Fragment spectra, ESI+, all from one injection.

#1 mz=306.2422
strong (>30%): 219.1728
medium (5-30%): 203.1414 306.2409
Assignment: The ion is C19H32NO2+. A better scan would help confirm this. It comes off at 1.2 min.

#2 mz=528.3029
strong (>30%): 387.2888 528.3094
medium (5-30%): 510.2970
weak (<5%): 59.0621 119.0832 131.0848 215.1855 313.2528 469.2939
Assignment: Likely the lipid LPE 22:5 (C27H46NO7P, [M+H]+). It comes off at 1.5 min.
Peaks:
- 528.3094 precursor
- 510.2970 C27H45NO6P+ (H2O lost)
- 387.2888 C25H39O3+
- 313.2528 C22H33O+
- 131.0848 C10H11+

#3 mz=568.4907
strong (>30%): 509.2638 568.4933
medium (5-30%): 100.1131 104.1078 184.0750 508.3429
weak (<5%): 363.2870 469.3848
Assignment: Fragments with one fitting formula: 104.1078 C5H14NO+, 100.1131 C6H14N+. Formula: undetermined. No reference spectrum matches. It comes off at 1.5 min.

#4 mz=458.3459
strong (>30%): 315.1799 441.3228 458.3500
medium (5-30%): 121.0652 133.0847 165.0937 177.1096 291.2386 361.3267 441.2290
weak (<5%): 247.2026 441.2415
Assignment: Likely formula C25H44O6 ([M+NH4]+, ion C25H48NO6+). A better scan would help confirm this. It comes off at 1.5 min.
Structure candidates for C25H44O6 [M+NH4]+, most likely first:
- CCCCCCC(C)(C)c1ccc(OCCOCCOCCOCCOCCO)cc1 0.18
- CCCCCCCCCc1ccc(OCCOCCOCCOCCOCCO)cc1 0.13
- something else 0.69
Peaks:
- 458.3500 precursor
- 441.3228 C25H45O6+ (NH3 lost)
- 315.1799 C16H27O6+
- 121.0652 C8H9O+

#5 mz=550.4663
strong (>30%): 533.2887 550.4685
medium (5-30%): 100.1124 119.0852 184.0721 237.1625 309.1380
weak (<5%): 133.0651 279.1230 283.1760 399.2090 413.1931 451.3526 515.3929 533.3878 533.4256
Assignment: Fragments with one fitting formula: 119.0852 C9H11+, 100.1124 C6H14N+. Formula: undetermined. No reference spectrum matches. It comes off at 1.6 min.

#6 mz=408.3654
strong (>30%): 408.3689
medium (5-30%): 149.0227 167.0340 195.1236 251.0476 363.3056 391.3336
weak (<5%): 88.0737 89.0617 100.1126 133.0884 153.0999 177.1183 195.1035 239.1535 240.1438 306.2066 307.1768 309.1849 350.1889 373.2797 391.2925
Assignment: Ion formula probably C22H50NO5+. A better scan would help confirm this. It comes off at 1.7 min.

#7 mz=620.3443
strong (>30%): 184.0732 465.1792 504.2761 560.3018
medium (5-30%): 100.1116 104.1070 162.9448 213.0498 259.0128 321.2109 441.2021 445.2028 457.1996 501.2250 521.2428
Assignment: Fragments with one fitting formula: 104.1070 C5H14NO+, 100.1116 C6H14N+. Possible markers: 104.1070 (choline). Formula: undetermined. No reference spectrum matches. It comes off at 1.8 min.

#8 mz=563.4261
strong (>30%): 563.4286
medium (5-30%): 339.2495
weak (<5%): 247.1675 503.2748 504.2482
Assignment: Ion formula probably C32H60NaO6+. It comes off at 1.8 min.
Peaks:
- 563.4286 precursor
- 339.2495 C18H36NaO4+
- 247.1675 C14H24NaO2+

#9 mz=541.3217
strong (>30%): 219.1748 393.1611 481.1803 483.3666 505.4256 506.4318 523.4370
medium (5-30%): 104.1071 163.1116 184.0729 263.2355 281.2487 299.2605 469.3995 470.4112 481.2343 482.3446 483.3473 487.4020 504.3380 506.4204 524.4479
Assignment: Fragments with one fitting formula: 104.1071 C5H14NO+. Formula: undetermined. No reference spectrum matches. It comes off at 1.8 min.

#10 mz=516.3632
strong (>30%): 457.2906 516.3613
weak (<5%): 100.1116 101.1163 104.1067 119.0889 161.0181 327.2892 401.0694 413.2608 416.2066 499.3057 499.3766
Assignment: Losses from the precursor: C3H9N to 457.2906. Fragments with one fitting formula: 104.1067 C5H14NO+, 100.1116 C6H14N+. Formula: undetermined. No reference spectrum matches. It comes off at 1.9 min.

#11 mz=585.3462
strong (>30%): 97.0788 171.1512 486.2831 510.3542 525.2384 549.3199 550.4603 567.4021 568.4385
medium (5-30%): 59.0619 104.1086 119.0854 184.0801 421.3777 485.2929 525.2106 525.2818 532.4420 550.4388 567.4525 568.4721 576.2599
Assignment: Fragments with one fitting formula: 119.0854 C9H11+. Formula: undetermined. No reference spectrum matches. It comes off at 2.0 min.

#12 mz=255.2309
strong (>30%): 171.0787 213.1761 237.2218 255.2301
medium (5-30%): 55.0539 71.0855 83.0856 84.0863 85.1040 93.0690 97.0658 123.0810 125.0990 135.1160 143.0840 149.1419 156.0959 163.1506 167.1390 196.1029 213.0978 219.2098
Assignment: Likely formula C16H30O2 ([M+H]+, ion C16H31O2+). It comes off at 2.1 min.

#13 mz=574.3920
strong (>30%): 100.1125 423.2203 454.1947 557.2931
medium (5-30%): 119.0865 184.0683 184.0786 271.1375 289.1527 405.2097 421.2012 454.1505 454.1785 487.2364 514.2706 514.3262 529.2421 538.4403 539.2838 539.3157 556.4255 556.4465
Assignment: Fragments with one fitting formula: 119.0865 C9H11+, 100.1125 C6H14N+. Formula: undetermined. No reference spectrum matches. It comes off at 2.2 min.

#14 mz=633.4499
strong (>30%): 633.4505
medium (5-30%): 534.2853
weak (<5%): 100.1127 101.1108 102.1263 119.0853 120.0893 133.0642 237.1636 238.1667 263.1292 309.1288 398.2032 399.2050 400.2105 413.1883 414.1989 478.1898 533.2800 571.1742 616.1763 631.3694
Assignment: Ion formula probably C36H66KO6+. This ion alone may not settle the call. It comes off at 2.3 min.

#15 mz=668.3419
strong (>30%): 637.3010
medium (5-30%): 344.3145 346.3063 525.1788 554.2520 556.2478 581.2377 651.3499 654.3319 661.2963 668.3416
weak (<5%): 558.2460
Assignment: Losses from the precursor: CH5N to 637.3010. Tentative formulas, best first: C37H50NO10+, score 0.11. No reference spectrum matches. It comes off at 2.6 min.

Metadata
Organism or sample type: Homo sapiens
Method: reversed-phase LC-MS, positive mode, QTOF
Material: plasma
Treatment: rest
Clinical group: scleroderma, low risk of PAH
Study: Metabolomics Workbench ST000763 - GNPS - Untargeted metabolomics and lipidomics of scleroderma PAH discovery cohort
